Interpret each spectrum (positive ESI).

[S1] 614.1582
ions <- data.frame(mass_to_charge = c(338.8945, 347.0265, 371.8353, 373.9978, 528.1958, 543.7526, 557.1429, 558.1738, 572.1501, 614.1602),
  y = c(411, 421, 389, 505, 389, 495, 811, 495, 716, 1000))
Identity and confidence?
Precursor loses C2H2O to 572.1501. RT 4.1 min.

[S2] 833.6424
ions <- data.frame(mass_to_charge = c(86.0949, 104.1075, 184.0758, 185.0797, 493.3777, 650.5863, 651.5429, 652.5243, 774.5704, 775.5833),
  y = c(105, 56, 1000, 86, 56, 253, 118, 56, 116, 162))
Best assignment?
Best ion formula, uncertain: C47H91N2NaO6P+. Another ion of the same compound would help confirm this. RT 5.9 min.
Peak assignments: 774.5704: C44H82NNaO6P+ | 184.0758: C12H10NO+ | 104.1075: C5H14NO+ | 86.0949: C5H12N+

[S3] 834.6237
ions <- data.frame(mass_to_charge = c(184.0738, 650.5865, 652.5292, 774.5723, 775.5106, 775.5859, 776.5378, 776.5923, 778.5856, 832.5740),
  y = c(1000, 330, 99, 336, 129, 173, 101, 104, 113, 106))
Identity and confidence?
Best ion formula, uncertain: C47H90KNO6P+. Another ion of the same compound would help confirm this. RT 6.0 min.
Peak assignments: 778.5856: C44H86KNO5P+ | 776.5378: C43H80KNO6P+ | 775.5859: C45H85KO5P+

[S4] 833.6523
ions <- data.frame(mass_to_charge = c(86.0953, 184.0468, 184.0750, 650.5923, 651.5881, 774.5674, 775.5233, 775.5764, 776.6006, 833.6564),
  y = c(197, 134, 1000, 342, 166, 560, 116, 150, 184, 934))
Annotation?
A weak lead: SM 44:5;O3, C49H91N2O7P, [M+H-H2O]+. RT 6.0 min.
Peak assignments: 833.6564: C49H90N2O6P+ (precursor) | 776.6006: C46H83NO6P+ | 775.5764: C45H80N2O6P+ | 86.0953: C5H12N+

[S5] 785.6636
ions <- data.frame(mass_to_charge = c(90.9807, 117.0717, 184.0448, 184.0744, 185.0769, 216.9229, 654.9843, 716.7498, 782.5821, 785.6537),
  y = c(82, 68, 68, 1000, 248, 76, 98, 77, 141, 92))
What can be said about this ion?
A weak lead: SM 40:2;O2, C45H89N2O6P, [M+H]+. This scan alone may not settle the call. RT 7.4 min.
Peak assignments: 785.6537: C45H90N2O6P+ (precursor) | 117.0717: C9H9+

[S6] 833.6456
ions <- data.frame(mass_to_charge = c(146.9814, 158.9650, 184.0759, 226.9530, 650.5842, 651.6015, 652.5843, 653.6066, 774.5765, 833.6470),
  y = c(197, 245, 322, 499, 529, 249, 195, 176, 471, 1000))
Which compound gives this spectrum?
Best ion formula, uncertain: C47H91N2NaO6P+. Another ion of the same compound would help confirm this. RT 7.5 min.

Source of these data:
Sample origin: Homo sapiens
Instrument: maXis
Preparation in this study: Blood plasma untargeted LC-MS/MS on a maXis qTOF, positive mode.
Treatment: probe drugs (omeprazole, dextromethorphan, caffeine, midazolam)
Material: blood plasma
Time: 000 min after dosing
Clinical group: before antibiotics
Method: LC-MS/MS positive mode maXis
Title: INN - Drug Metabolism Blood
